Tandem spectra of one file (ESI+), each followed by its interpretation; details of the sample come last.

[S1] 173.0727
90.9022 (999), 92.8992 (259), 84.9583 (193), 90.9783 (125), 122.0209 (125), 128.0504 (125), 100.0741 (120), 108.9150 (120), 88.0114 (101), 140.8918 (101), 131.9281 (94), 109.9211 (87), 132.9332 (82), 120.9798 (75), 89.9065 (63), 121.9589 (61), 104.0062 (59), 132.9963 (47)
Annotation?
Precursor loses CH3NO to 128.0504. Low-mass fragments fit 128.0504 C9H6N+. RT = 131 s

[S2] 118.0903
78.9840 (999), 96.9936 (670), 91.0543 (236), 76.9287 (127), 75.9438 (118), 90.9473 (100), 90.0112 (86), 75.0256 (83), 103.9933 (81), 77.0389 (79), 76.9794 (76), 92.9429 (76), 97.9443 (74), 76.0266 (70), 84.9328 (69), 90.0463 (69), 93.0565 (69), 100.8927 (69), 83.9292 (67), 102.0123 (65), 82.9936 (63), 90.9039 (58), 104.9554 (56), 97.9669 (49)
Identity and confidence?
No confident match or formula. RT = 155 s

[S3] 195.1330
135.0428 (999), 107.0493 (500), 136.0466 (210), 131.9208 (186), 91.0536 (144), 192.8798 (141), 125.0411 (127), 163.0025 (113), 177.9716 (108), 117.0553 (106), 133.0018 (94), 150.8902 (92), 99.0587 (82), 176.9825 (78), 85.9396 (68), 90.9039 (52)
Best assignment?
No annotation. RT = 203 s

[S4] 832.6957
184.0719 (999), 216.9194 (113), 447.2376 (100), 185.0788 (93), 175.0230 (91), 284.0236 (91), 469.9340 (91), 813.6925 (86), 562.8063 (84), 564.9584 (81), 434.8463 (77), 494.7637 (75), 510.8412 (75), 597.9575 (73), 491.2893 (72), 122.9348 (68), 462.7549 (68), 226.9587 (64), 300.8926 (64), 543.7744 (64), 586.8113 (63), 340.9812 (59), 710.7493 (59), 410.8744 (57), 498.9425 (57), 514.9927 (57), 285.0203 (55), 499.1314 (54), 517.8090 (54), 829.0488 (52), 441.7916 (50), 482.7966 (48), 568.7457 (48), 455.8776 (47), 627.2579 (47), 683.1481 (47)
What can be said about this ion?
Best ion formula, uncertain: C47H96N2O7P+. RT = 349 s

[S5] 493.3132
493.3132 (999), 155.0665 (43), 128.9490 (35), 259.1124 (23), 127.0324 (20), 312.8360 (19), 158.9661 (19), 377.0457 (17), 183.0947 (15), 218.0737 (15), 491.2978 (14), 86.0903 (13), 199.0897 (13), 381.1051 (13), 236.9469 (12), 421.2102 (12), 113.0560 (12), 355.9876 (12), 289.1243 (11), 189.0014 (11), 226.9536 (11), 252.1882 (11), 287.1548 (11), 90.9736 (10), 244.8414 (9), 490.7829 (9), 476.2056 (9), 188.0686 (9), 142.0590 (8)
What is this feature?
Best ion formula, uncertain: C26H46NaO7+. RT = 386 s

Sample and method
Acquired on: maXis
This injection: run type: blank; method: polar C18 reverse phase, positive ESI, maXis Q-ToF
Project: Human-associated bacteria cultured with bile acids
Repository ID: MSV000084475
